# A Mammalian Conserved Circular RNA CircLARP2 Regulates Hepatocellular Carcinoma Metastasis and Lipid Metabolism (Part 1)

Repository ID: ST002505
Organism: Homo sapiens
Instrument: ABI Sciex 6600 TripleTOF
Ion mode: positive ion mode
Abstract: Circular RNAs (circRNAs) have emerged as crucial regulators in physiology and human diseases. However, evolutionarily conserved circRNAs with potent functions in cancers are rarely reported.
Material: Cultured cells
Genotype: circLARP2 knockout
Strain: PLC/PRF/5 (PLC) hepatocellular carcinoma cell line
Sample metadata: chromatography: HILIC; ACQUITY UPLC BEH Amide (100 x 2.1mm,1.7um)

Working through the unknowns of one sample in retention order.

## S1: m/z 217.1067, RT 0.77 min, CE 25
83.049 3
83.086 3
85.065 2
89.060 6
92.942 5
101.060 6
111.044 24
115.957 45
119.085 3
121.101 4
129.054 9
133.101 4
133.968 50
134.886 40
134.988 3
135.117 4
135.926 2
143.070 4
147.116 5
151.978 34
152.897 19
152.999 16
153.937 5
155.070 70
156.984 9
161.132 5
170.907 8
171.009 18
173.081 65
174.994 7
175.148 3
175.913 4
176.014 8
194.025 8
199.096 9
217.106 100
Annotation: Ion formula probably C10H17O5+. The spectrum may be mixed.

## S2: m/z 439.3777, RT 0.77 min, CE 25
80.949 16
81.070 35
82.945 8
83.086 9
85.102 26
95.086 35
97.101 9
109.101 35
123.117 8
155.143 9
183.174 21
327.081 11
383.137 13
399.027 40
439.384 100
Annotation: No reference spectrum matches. No formula scored well. By mass alone: 155.143 C10H19O+, 123.117 C9H15+, 109.101 C8H13+, 97.101 C7H13+, 95.086 C7H11+, 85.102 C6H13+, 83.086 C6H11+, 81.070 C6H9+.

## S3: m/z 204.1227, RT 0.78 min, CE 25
84.045 4 C4H6NO+
85.029 67 C4H5O2+
96.045 1
98.060 2
109.029 1
123.080 1
126.055 17 C6H8NO2+ (C3H10O2 lost)
127.039 1
138.055 45 C7H8NO2+ (C2H10O2 lost)
144.065 12 C6H10NO3+ (C3H8O lost)
144.102 3 C7H14NO2+ (C2H4O2 lost)
145.049 26 C6H9O4+ (C3H9N lost)
151.075 1
168.065 11
169.085 1
186.076 6
187.096 2
204.123 100 C9H18NO4+ precursor
Annotation: Tentatively Acetylcarnitine, CC(=O)OC(CC(=O)O)C[N+](C)(C)C or a related isomer (C9H18NO4, [M]+). Likely class: Fatty Acyls.
Structure candidates for C9H18NO4 [M+H]+, most likely first: Acetylcarnitine, CC(=O)OC(CC(=O)O)C[N+](C)(C)C: 30%; something else: 70%

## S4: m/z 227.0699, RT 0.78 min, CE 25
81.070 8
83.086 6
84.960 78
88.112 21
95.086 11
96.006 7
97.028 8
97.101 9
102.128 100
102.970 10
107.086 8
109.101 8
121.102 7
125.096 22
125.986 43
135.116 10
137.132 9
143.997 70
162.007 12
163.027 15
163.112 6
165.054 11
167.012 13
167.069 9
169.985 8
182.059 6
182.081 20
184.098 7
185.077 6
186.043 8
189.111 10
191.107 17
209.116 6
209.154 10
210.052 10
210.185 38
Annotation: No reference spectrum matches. No formula scored well. By mass alone: 107.086 C8H11+, 88.112 C5H14N+, 83.086 C6H11+, 81.070 C6H9+. The spectrum may be mixed.

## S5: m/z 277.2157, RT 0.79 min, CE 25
79.054 5 C6H7+
80.948 14
81.070 7 C6H9+
82.945 4
95.086 6 C7H11+
98.919 5
102.055 5
105.070 4 C8H9+
107.086 6 C8H11+
109.065 4 C7H9O+
109.101 6 C8H13+
119.085 4 C9H11+
121.101 9 C9H13+
123.081 4 C8H11O+
130.050 6
133.101 4 C10H13+
135.116 9 C10H15+
137.059 10 C8H9O2+
147.117 5 C11H15+
148.060 9
149.132 5 C11H17+
160.035 18
162.050 23
165.091 4 C10H13O2+
171.116 4
193.122 4 C12H17O2+ (C6H12 lost)
217.195 7 C16H25+ (C2H4O2 lost)
231.079 8
231.112 7
236.001 4
241.195 8 C18H25+ (2 H2O lost)
242.001 4
259.172 5
259.205 14 C18H27O+ (H2O lost)
259.236 4
277.216 100 C18H29O2+ precursor
Annotation: Composition C18H29O2+; not identified further.

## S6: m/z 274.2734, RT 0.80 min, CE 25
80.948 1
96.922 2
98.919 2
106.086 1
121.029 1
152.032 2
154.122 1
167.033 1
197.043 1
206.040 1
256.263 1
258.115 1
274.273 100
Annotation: Ion formula probably C16H36NO2+.

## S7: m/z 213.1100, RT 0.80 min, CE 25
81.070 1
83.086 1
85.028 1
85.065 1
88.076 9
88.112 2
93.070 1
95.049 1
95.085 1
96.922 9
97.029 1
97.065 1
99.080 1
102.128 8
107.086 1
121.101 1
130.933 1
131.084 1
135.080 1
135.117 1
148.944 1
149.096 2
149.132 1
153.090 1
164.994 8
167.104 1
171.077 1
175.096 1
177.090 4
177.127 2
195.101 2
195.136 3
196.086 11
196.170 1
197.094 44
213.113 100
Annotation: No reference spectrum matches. No formula scored well. By mass alone: 88.076 C4H10NO+.

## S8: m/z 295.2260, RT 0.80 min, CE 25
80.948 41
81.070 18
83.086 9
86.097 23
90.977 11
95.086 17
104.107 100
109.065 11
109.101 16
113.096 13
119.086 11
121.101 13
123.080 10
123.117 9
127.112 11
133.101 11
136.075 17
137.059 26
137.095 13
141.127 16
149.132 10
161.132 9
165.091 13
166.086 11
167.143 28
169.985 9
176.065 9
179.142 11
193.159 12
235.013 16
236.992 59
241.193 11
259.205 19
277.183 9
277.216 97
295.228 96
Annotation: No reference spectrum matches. No formula scored well. Mass differences fit H2O to 277.216, 2 H2O to 259.205. By mass alone: 161.132 C12H17+, 133.101 C10H13+, 127.112 C8H15O+, 123.117 C9H15+, 123.080 C8H11O+, 121.101 C9H13+, 119.086 C9H11+, 113.096 C7H13O+, 109.101 C8H13+, 109.065 C7H9O+, 104.107 C5H14NO+, 95.086 C7H11+, 86.097 C5H12N+, 83.086 C6H11+, 81.070 C6H9+.

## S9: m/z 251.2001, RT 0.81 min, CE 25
79.055 5 C6H7+
81.070 9 C6H9+
85.101 4 C6H13+
93.070 7 C7H9+
95.086 10 C7H11+
97.065 6 C6H9O+
99.081 5 C6H11O+
107.086 8 C8H11+
109.101 7 C8H13+
113.096 6 C7H13O+
119.085 8 C9H11+
121.101 12 C9H13+
123.117 5 C9H15+
127.112 8 C8H15O+
131.085 5 C10H11+
133.101 10 C10H13+
135.080 9 C9H11O+
135.117 7 C10H15+
136.061 8
137.066 5
141.128 8 C9H17O+
144.048 5
147.116 6 C11H15+
149.095 6 C10H13O+
149.133 5 C11H17+
159.117 4
167.143 4 C11H19O+ (C5H8O lost)
191.179 4 C14H23+ (C2H4O2 lost)
192.025 4
194.022 18
207.094 8
210.050 25
215.179 22 C16H23+ (2 H2O lost)
233.189 24 C16H25O+ (H2O lost)
237.069 20
251.200 100 C16H27O2+ precursor
Annotation: Composition C16H27O2+; not identified further.

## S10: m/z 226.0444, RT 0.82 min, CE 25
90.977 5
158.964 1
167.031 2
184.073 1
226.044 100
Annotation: Likely inorganic or metal-containing ion. A better scan would help confirm this.

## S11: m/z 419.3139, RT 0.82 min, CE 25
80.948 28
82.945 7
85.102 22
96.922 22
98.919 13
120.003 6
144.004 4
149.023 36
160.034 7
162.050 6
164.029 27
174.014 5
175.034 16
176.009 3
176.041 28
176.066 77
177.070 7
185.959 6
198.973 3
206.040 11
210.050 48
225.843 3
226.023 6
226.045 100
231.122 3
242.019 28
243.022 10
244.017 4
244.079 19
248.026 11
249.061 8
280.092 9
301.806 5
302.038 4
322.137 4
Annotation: Ion formula probably C26H43O4+. A better scan would help confirm this. Much of the strong signal is not assigned to this ion.

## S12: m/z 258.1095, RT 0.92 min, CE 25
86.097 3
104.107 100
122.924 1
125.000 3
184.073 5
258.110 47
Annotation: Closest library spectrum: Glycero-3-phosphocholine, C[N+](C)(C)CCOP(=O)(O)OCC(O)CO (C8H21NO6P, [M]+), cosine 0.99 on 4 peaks; too weak to name it. Ranked ion formulas (unconfirmed): C8H21NO6P+ 0.76; C10H21KNO4+ 0.16. Assuming C8H21NO6P+: peaks explained: 184.073 C5H15NO4P+, 104.107 C5H14NO+.

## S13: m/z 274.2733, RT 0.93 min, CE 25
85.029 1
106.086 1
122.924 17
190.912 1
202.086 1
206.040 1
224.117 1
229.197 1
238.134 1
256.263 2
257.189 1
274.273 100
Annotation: Ion formula probably C16H36NO2+.

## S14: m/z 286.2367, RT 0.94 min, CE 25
81.034 3
81.070 3
85.028 1
95.086 4
97.065 1
113.096 1
121.101 3
123.117 2
135.117 2
141.127 6 C9H17O+
149.992 7
150.977 16
155.143 4
163.148 4
173.071 2
173.131 2
180.174 7 C12H22N+
181.158 2
198.185 3
204.175 1
205.194 4
208.168 4
215.179 2
218.076 1
223.205 5 C15H27O+ (CH5NO2 lost)
226.180 100 C13H24NO2+ (C3H8O lost)
227.163 2
233.190 6 C16H25O+ (2 H2O + NH3 lost)
240.102 2
244.192 1
245.175 5
251.200 37 C16H27O2+ (H2O + NH3 lost)
268.172 2
268.227 3
268.262 2
269.209 24
Annotation: Ion formula probably C16H32NO3+.

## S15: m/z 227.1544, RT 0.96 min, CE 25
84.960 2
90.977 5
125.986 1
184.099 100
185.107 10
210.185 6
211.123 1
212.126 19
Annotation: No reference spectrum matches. Ranked ion formulas (unconfirmed): C15H19N2+ 0.47. Mass differences fit C3H6 to 185.107.
